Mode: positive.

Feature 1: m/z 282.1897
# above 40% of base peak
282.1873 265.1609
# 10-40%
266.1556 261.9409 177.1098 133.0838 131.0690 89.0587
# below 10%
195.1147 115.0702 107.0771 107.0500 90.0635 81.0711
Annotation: Fragments with one fitting formula: 89.0587 C4H9O2+. Possible markers: 89.0587 (polyethylene glycol unit). tR 2.4 min.

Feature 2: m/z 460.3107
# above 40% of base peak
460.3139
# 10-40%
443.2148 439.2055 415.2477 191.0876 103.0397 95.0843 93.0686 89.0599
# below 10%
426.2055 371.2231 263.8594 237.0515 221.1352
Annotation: Best ion formula, uncertain: C20H46NO10+. A better scan would help confirm this. tR 2.6 min.

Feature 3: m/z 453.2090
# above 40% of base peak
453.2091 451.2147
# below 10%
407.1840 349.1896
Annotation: The ion is C18H38KO10+. This ion alone may not settle the call. Much of the strong signal is not assigned to this ion. tR 2.6 min.

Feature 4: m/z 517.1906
# above 40% of base peak
437.2368 [C18H38NaO10+ (loss of SO3)]
# 10-40%
515.2228 514.3242 438.2380 435.0595 251.0455
# below 10%
515.2861 461.0101 392.1974 293.1107 289.1431 [C12H26NaO4S+] 237.0695 221.0609 161.1300
Annotation: Best ion formula, uncertain: C18H38NaO13S+. This ion alone may not settle the call. tR 2.4 min.

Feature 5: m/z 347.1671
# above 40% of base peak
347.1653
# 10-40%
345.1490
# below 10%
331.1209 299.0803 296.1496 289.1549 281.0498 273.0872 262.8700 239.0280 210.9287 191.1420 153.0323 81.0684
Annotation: Best ion formula, uncertain: C14H28NaO8+. This ion alone may not settle the call. tR 2.7 min.

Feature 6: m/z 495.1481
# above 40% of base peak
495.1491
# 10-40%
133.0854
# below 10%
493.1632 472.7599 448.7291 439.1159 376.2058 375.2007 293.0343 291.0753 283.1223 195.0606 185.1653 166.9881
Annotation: Best ion formula, uncertain: C19H28KN4O9+. This ion alone may not settle the call. tR 2.3 min.

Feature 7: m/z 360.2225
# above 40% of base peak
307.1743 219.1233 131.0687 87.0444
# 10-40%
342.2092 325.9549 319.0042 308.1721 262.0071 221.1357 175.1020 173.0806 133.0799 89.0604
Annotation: Fragments with one fitting formula: 89.0604 C4H9O2+, 87.0444 C4H7O2+. Possible markers: 89.0604 (polyethylene glycol unit). tR 2.2 min.

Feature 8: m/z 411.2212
# above 40% of base peak
177.1109 133.0846 [C6H13O3+] 89.0587 [C4H9O2+]
# 10-40%
221.1346
# below 10%
409.1884 371.2209 327.1981 283.1744 [C12H27O7+ (loss of C6H8O3)] 265.1601 175.0927 151.0999 147.0597 131.0698 [C6H11O3+] 87.0434 [C4H7O2+]
Annotation: Best ion formula, uncertain: C18H35O10+. A better scan would help confirm this. tR 2.6 min.

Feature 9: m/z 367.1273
# above 40% of base peak
321.1208 [C19H17N2O3+ (loss of CH2O2)]
# 10-40%
322.1241 277.0945 [C14H15NO5+•]
# below 10%
367.1263 [C20H19N2O5+ precursor] 343.9818 343.3899 297.0349 258.1098 251.0751 233.0703 232.8338 207.0528 189.0432 145.0176
Annotation: Likely formula C20H18N2O5 ([M+H]+, ion C20H19N2O5+). A better scan would help confirm this. tR 2.1 min.

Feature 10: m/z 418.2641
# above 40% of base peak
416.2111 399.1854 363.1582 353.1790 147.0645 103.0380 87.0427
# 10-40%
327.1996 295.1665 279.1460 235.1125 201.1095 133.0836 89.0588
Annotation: Precursor loses C3H9NO2 to 327.1996. Fragments with one fitting formula: 103.0380 C4H7O3+, 89.0588 C4H9O2+. Possible markers: 89.0588 (polyethylene glycol unit). tR 2.5 min.

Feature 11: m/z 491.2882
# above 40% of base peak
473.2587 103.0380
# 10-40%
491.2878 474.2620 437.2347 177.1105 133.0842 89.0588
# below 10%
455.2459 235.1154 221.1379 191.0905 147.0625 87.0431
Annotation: Best ion formula, uncertain: C28H44O5P+. The call may need more than this one scan. tR 2.7 min.

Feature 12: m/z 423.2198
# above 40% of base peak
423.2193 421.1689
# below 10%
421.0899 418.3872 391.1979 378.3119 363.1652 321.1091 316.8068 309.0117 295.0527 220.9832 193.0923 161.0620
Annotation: Best ion formula, uncertain: C26H32ClN2O+. A better scan would help confirm this. tR 2.6 min.

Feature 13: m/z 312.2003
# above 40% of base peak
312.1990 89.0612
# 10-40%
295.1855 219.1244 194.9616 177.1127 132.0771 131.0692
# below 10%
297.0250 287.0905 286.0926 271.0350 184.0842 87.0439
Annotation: Best ion formula, uncertain: C13H30NO7+. A better scan would help confirm this. tR 2.6 min.

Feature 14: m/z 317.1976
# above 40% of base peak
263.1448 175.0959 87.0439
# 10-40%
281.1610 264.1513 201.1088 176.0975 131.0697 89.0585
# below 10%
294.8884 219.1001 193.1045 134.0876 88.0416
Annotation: Fragments with one fitting formula: 89.0585 C4H9O2+, 87.0439 C4H7O2+. Possible markers: 89.0585 (polyethylene glycol unit). tR 2.0 min.

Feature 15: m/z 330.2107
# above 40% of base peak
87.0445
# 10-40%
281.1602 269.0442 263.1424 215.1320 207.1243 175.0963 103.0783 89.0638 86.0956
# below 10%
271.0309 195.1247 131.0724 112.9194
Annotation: Fragments with one fitting formula: 87.0445 C4H7O2+, 86.0956 C5H12N+. Possible markers: 86.0956 (leucine or isoleucine immonium). tR 2.3 min.

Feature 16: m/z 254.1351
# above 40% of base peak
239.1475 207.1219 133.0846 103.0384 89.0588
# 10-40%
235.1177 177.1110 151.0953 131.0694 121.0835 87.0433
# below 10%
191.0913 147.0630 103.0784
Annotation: Fragments with one fitting formula: 103.0384 C4H7O3+, 89.0588 C4H9O2+, 87.0433 C4H7O2+. Possible markers: 89.0588 (polyethylene glycol unit). tR 1.8 min.

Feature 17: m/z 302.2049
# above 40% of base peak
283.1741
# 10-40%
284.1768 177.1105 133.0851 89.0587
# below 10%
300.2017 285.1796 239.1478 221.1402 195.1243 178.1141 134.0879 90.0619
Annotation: Likely magnesium adduct ion: MgC16H31O2Na+. tR 2.2 min.

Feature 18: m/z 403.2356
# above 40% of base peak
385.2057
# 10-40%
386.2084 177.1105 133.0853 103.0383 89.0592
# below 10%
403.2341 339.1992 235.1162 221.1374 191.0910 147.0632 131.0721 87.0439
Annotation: Likely magnesium adduct ion: MgC14H36N4O6Na+. tR 2.5 min.

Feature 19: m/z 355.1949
# above 40% of base peak
327.2019 [C14H31O8+ (loss of CO)] 177.1124 133.0849 [C6H13O3+] 89.0582
# 10-40%
355.1989 [C15H31O9+ precursor] 253.0331 239.1513 221.1419 205.1066 [C9H17O5+ (loss of C6H14O4)] 178.1101 140.9992 134.0871 87.0423
# below 10%
207.0468
Annotation: Best ion formula, uncertain: C15H31O9+. A better scan would help confirm this. tR 2.6 min.
Candidates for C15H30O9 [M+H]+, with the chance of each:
O=C(O)CCOCCOCCOCCOCCOCCOCCO, p=0.24
COC(=O)COCCOCCOCCOCCOCCOCCO, p=0.08
none of these, p=0.68

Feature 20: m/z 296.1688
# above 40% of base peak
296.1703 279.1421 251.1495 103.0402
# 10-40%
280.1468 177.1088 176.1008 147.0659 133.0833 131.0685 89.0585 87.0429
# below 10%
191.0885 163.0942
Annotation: Best ion formula, uncertain: C15H23N2O4+. What was isolated is the M+1 isotope of that ion. tR 2.4 min.

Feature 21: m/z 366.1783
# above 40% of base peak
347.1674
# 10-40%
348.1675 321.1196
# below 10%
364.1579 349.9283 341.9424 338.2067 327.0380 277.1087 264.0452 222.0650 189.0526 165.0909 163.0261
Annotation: Precursor loses H2O to 348.1675, C2H7N to 321.1196. tR 2.2 min.

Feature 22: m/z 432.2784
# above 40% of base peak
415.2553 [C18H39O10+ (loss of NH3)]
# 10-40%
432.2832 [C18H42NO10+ precursor] 416.2582 177.1100 133.0846 89.0594 [C4H9O2+]
# below 10%
371.2266 [C16H35O9+ (loss of C2H7NO)] 339.2039 327.1954 221.1444 191.0935 175.0979 131.0686 113.0562
Annotation: Best ion formula, uncertain: C18H42NO10+. This ion alone may not settle the call. tR 2.6 min.

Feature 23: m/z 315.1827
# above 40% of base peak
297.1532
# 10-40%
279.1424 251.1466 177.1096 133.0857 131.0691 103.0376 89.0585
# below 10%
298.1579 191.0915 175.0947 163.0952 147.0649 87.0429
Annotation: Likely magnesium adduct ion: MgC15H31O3S+. tR 2.2 min.

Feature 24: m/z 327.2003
# above 40% of base peak
327.1994 [C14H31O8+ precursor] 177.1115 133.0844 89.0586 [C4H9O2+]
# 10-40%
283.1726
# below 10%
309.1850 265.1607 240.1514 239.1475 [C10H23O6+ (loss of C4H8O2)] 221.1372 [C10H21O5+ (loss of C4H10O3)] 178.1148 134.0891 90.0616 87.0433
Annotation: Tentatively heptaethylene glycol, OCCOCCOCCOCCOCCOCCOCCO (C14H30O8, [M+H]+). A better scan would help confirm this. tR 2.4 min.
Candidates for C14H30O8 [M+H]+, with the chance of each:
heptaethylene glycol, OCCOCCOCCOCCOCCOCCOCCO, p=0.54
none of these, p=0.46

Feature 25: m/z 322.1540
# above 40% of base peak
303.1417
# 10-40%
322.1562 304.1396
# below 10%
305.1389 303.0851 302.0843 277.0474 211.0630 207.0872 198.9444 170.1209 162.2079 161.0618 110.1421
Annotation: Best ion formula, uncertain: C19H20N3O2+. A better scan would help confirm this. tR 2.0 min.

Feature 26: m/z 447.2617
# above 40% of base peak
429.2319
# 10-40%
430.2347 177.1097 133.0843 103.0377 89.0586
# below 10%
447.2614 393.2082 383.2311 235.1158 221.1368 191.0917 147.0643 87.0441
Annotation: Fragments with one fitting formula: 89.0586 C4H9O2+, 87.0441 C4H7O2+. Possible markers: 89.0586 (polyethylene glycol unit). tR 2.6 min.

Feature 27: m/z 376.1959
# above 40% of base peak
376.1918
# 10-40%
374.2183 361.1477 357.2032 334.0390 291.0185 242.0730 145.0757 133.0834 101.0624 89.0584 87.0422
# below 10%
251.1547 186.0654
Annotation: Fragments with one fitting formula: 145.0757 C9H9N2+. tR 2.2 min.

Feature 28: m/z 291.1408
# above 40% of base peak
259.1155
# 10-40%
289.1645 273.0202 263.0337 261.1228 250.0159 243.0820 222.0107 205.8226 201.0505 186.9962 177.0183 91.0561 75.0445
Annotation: Fragments with one fitting formula: 75.0445 C3H7O2+. Formula candidates: C17H23O2S+ (score 0.08, explains 31%). tR 2.0 min.

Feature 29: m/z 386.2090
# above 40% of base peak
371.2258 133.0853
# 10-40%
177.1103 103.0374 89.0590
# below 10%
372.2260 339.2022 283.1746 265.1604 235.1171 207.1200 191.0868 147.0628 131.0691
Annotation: Likely magnesium adduct ion: MgC13H34N2O9+. tR 2.5 min.

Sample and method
MS platform: maXis
Study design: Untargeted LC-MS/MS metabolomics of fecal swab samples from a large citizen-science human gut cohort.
Sample metadata: run type: blank
Title: AmericanGut3K dataset
Keywords: Fecal
Repository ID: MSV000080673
